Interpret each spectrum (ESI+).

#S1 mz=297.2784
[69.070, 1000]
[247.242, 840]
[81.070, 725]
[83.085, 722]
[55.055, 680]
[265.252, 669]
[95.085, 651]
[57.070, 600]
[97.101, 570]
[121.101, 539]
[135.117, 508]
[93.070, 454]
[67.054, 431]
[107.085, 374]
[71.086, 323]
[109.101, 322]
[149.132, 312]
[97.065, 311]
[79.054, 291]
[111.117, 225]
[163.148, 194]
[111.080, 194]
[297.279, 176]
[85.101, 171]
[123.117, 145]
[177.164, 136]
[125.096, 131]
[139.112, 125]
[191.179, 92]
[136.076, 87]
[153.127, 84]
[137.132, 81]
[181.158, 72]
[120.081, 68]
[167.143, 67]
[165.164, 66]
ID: Tentatively the lipid FA 18:1 methyl ester (C19H36O2, [M+H]+). Estimated probability 0.65. RT = 44 s.
Assigned peaks: m/z 55.055 C4H7+ | m/z 57.070 C4H9+ | m/z 67.054 C5H7+ | m/z 69.070 C5H9+ | m/z 71.086 C5H11+ | m/z 79.054 C6H7+ | m/z 81.070 C6H9+ | m/z 83.085 C6H11+ | m/z 85.101 C6H13+ | m/z 93.070 C7H9+ | m/z 95.085 C7H11+ | m/z 97.065 C6H9O+ | m/z 97.101 C7H13+ | m/z 107.085 C8H11+ | m/z 109.101 C8H13+ | m/z 111.080 C7H11O+ | m/z 111.117 C8H15+ | m/z 121.101 C9H13+ | m/z 123.117 C9H15+ | m/z 125.096 C8H13O+ | m/z 135.117 C10H15+ | m/z 137.132 C10H17+ | m/z 139.112 C9H15O+ | m/z 149.132 C11H17+ | m/z 153.127 C10H17O+ | m/z 163.148 C12H19+ | m/z 165.164 C12H21+ | m/z 167.143 C11H19O+ | m/z 181.158 C12H21O+ | m/z 247.242 C18H31+ | m/z 265.252 C18H33O+ | m/z 297.279 C19H37O2+ precursor

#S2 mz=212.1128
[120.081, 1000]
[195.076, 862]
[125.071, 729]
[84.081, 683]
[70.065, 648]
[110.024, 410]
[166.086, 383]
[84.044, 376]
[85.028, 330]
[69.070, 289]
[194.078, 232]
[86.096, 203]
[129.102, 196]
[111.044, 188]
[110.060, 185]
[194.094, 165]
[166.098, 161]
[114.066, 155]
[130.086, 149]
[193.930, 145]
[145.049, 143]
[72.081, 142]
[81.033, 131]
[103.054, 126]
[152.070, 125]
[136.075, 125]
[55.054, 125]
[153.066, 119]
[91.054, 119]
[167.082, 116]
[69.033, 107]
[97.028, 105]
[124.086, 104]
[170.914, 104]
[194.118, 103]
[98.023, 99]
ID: Small ions: 153.066 C7H9N2O2+, 129.102 C6H13N2O+, 125.071 C6H9N2O+, 124.086 C6H10N3+, 114.066 C4H8N3O+, 72.081 C4H10N+. RT = 31 s

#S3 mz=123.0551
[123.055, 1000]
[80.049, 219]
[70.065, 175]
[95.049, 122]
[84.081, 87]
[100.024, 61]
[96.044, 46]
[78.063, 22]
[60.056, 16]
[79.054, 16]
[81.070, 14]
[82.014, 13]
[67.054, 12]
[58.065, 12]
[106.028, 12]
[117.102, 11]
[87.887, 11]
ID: [M+H]+ of C6H6N2O, probably Nicotinamide, NC(=O)c1cccnc1. RT = 14 s

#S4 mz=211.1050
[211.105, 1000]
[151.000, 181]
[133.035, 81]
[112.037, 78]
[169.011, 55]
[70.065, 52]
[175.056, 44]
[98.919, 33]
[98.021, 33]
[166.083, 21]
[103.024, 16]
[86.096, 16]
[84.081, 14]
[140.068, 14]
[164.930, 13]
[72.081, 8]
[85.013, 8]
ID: Likely formula C8H16N2O3 ([M+Na]+, ion C8H16N2NaO3+). RT = 19 s

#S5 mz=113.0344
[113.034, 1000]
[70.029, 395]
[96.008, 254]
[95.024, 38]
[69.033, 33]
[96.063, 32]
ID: [M+H]+ of C4H4N2O2; a weak lead is Uracil, O=c1cc[nH]c(=O)[nH]1 or something close to it. Class: Diazines. Estimated probability 0.57. RT = 23 s.
Assigned peaks: m/z 70.029 C3H4NO+ | m/z 95.024 C4H3N2O+ | m/z 96.008 C4H2NO2+ | m/z 113.034 C4H5N2O2+ precursor
Ranked candidates for C4H4N2O2 [M+H]+: Uracil, O=c1cc[nH]c(=O)[nH]1 (39%) | something else (61%)

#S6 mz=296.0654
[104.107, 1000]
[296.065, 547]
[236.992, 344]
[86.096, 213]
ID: [M+K]+ of C8H20NO6P, probably Glycero-3-phosphocholine, C[N+](C)(C)CCOP(=O)([O-])OCC(O)CO. Estimated probability 0.87. RT = 14 s.
Assigned peaks: m/z 86.096 C5H12N+ | m/z 104.107 C5H14NO+ choline | m/z 236.992 C5H11KO6P+ from *CCOP(=O)([O-])OCC(O)CO | m/z 296.065 C8H20KNO6P+ precursor
Ranked candidates for C8H20NO6P [M+K]+: Glycero-3-phosphocholine, C[N+](C)(C)CCOP(=O)([O-])OCC(O)CO (87%) | something else (13%)

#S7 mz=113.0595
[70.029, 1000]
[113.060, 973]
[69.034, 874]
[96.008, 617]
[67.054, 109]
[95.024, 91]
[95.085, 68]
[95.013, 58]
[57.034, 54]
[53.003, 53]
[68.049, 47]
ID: Likely formula C6H8O2 ([M+H]+, ion C6H9O2+). RT = 12 s

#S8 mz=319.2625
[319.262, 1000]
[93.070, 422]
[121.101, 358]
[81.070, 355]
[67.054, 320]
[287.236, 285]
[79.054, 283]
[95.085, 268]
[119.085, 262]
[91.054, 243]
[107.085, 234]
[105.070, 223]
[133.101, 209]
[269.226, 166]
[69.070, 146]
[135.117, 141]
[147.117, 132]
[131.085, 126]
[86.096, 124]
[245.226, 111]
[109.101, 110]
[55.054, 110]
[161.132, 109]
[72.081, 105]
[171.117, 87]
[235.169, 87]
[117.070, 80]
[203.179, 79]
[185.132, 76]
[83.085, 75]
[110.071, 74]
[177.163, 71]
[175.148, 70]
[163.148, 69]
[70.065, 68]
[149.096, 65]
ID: Mass differences fit CH4O to 287.236. Small ions: 163.148 C12H19+, 161.132 C12H17+, 149.096 C10H13O+, 147.117 C11H15+, 135.117 C10H15+, 133.101 C10H13+, 131.085 C10H11+, 121.101 C9H13+, 119.085 C9H11+, 117.070 C9H9+, 110.071 C5H8N3+, 109.101 C8H13+, 107.085 C8H11+, 105.070 C8H9+, 95.085 C7H11+, 93.070 C7H9+, 91.054 C7H7+, 86.096 C5H12N+, 83.085 C6H11+, 81.070 C6H9+, 79.054 C6H7+, 72.081 C4H10N+, 70.065 C4H8N+, 69.070 C5H9+, 67.054 C5H7+, 55.054 C4H7+. Commonly read as 110.071 (histidine immonium), 91.054 (benzyl or tropylium), 86.096 (leucine or isoleucine immonium), though other structures fit. RT = 32 s

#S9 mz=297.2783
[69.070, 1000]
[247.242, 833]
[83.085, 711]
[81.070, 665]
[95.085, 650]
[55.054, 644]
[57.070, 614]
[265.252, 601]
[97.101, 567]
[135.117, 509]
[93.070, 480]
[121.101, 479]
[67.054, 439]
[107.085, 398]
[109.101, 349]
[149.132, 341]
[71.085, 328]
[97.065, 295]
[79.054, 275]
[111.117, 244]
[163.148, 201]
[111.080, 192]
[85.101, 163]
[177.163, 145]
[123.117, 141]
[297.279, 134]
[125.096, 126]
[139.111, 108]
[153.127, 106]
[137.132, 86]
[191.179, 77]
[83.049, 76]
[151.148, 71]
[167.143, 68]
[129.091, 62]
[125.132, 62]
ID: Tentatively the lipid FA 18:1 methyl ester (C19H36O2, [M+H]+). Estimated probability 0.65. RT = 11 s.
Assigned peaks: m/z 55.054 C4H7+ | m/z 57.070 C4H9+ | m/z 67.054 C5H7+ | m/z 69.070 C5H9+ | m/z 71.085 C5H11+ | m/z 79.054 C6H7+ | m/z 81.070 C6H9+ | m/z 83.049 C5H7O+ | m/z 83.085 C6H11+ | m/z 85.101 C6H13+ | m/z 93.070 C7H9+ | m/z 95.085 C7H11+ | m/z 97.065 C6H9O+ | m/z 97.101 C7H13+ | m/z 107.085 C8H11+ | m/z 109.101 C8H13+ | m/z 111.080 C7H11O+ | m/z 111.117 C8H15+ | m/z 121.101 C9H13+ | m/z 123.117 C9H15+ | m/z 125.096 C8H13O+ | m/z 125.132 C9H17+ | m/z 129.091 C7H13O2+ | m/z 135.117 C10H15+ | m/z 137.132 C10H17+ | m/z 139.111 C9H15O+ | m/z 149.132 C11H17+ | m/z 151.148 C11H19+ | m/z 153.127 C10H17O+ | m/z 163.148 C12H19+ | m/z 167.143 C11H19O+ | m/z 247.242 C18H31+ | m/z 265.252 C18H33O+ | m/z 297.279 C19H37O2+ precursor

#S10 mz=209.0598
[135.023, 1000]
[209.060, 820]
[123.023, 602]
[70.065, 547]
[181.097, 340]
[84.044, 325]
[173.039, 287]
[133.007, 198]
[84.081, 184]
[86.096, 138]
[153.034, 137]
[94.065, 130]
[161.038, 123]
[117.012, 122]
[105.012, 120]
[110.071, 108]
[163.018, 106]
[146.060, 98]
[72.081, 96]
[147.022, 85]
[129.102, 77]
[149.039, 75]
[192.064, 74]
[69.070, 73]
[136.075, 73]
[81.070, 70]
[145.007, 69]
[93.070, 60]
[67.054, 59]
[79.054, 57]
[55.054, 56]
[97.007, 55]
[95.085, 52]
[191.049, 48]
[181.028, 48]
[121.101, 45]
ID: Mass differences fit 2 H2O to 173.039, C2H6O to 163.018. Small ions: 136.075 C8H10NO+, 129.102 C6H13N2O+, 94.065 C6H8N+, 86.096 C5H12N+, 84.081 C5H10N+, 84.044 C4H6NO+, 72.081 C4H10N+, 70.065 C4H8N+, 69.070 C5H9+, 67.054 C5H7+, 55.054 C4H7+. Commonly read as 84.081 (lysine or pipecolate immonium), 84.044 (glutamate or glutamine fragment), 70.065 (proline immonium), though other structures fit. RT = 38 s

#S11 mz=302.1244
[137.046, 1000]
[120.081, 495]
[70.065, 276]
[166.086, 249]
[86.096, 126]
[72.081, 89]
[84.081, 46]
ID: Tentative formulas, best first: C14H16N5O3+ (85% of fragment height). Top candidate: [M+H]+ of C14H15N5O3. If C14H16N5O3+: peaks explained: 166.086 C9H12NO2+, 137.046 C5H5N4O+, 120.081 C8H10N+, 84.081 C5H10N+, 72.081 C4H10N+, 70.065 C4H8N+. RT = 24 s

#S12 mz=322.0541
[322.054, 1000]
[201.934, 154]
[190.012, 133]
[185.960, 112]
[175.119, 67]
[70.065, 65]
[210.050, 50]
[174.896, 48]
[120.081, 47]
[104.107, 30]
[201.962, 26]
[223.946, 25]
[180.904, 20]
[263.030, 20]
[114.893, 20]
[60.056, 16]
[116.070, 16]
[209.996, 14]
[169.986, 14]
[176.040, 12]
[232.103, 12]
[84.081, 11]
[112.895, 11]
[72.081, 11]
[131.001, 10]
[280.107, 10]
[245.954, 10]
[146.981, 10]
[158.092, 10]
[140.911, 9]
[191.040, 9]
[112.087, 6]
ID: Mass differences fit C5H8O4 to 190.012. Small ions: 158.092 C6H12N3O2+, 120.081 C8H10N+, 116.070 C5H10NO2+, 104.107 C5H14NO+, 84.081 C5H10N+, 72.081 C4H10N+, 70.065 C4H8N+. Commonly read as 120.081 (phenylalanine immonium), 104.107 (choline), 70.065 (proline immonium), though other structures fit. RT = 18 s

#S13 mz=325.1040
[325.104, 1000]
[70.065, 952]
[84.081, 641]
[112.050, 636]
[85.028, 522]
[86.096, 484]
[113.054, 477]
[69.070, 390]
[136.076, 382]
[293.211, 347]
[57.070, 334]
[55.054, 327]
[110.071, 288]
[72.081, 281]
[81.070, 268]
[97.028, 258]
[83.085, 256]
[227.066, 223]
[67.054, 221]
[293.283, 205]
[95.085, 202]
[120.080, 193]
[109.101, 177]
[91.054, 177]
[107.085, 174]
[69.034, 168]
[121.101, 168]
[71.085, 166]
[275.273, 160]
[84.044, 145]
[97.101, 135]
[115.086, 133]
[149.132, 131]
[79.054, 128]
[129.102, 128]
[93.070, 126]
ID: Small ions: 136.076 C8H10NO+, 129.102 C6H13N2O+, 121.101 C9H13+, 120.080 C8H10N+, 115.086 C5H11N2O+, 112.050 C4H6N3O+, 110.071 C5H8N3+, 109.101 C8H13+, 107.085 C8H11+, 97.101 C7H13+, 97.028 C5H5O2+, 95.085 C7H11+, 93.070 C7H9+, 91.054 C7H7+, 86.096 C5H12N+, 85.028 C4H5O2+, 84.081 C5H10N+, 84.044 C4H6NO+, 83.085 C6H11+, 81.070 C6H9+, 79.054 C6H7+, 72.081 C4H10N+, 71.085 C5H11+, 70.065 C4H8N+, 69.070 C5H9+, 69.034 C4H5O+, 67.054 C5H7+, 57.070 C4H9+, 55.054 C4H7+. Commonly read as 136.076 (tyrosine immonium), 120.080 (phenylalanine immonium), 110.071 (histidine immonium), though other structures fit. Tentative formulas, best first: C15H13N6O3+ (82% of fragment height). RT = 35 s

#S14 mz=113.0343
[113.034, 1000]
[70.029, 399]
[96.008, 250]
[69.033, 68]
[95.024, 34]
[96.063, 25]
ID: [M+H]+ of C4H4N2O2; a weak lead is Uracil, O=c1cc[nH]c(=O)[nH]1 or something close to it. Estimated probability 0.58. RT = 34 s.
Assigned peaks: m/z 70.029 C3H4NO+ | m/z 95.024 C4H3N2O+ | m/z 96.008 C4H2NO2+ | m/z 113.034 C4H5N2O2+ precursor
Ranked candidates for C4H4N2O2 [M+H]+: Uracil, O=c1cc[nH]c(=O)[nH]1 (40%) | something else (60%)

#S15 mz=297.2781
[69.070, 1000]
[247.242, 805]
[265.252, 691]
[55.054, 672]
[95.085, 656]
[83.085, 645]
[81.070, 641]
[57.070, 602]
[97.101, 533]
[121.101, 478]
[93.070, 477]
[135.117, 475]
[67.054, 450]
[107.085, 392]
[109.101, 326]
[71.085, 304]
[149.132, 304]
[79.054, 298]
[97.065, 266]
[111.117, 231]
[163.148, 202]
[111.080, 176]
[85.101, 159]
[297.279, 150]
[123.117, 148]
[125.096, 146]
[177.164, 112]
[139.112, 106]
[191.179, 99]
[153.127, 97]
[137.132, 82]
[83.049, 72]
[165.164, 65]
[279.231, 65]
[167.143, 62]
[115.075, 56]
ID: Tentatively the lipid FA 18:1 methyl ester (C19H36O2, [M+H]+). Estimated probability 0.65. RT = 1 s.
Assigned peaks: m/z 55.054 C4H7+ | m/z 57.070 C4H9+ | m/z 67.054 C5H7+ | m/z 69.070 C5H9+ | m/z 71.085 C5H11+ | m/z 79.054 C6H7+ | m/z 81.070 C6H9+ | m/z 83.049 C5H7O+ | m/z 83.085 C6H11+ | m/z 85.101 C6H13+ | m/z 93.070 C7H9+ | m/z 95.085 C7H11+ | m/z 97.065 C6H9O+ | m/z 97.101 C7H13+ | m/z 107.085 C8H11+ | m/z 109.101 C8H13+ | m/z 111.080 C7H11O+ | m/z 111.117 C8H15+ | m/z 115.075 C6H11O2+ | m/z 121.101 C9H13+ | m/z 123.117 C9H15+ | m/z 125.096 C8H13O+ | m/z 135.117 C10H15+ | m/z 137.132 C10H17+ | m/z 139.112 C9H15O+ | m/z 149.132 C11H17+ | m/z 153.127 C10H17O+ | m/z 163.148 C12H19+ | m/z 165.164 C12H21+ | m/z 167.143 C11H19O+ | m/z 247.242 C18H31+ | m/z 265.252 C18H33O+ | m/z 297.279 C19H37O2+ precursor

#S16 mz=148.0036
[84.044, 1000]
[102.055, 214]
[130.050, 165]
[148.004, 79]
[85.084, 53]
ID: The ion is C2H7NNaO3S+. Another ion of the same compound would help confirm this. Much of the strong signal is not assigned to this ion. RT = 15 s

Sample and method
Source: Mus musculus
Acquired on: Q Exactive
Study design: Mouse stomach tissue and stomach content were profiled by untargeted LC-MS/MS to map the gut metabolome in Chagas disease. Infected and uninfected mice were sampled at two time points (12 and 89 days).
Sample metadata: time: 89 days; health: uninfected; method: C8 reverse phase, positive ESI, Q Exactive Plus, ddMS2; stomach position: right; material: stomach tissue
Title: Mice GIMap Stomach Positive
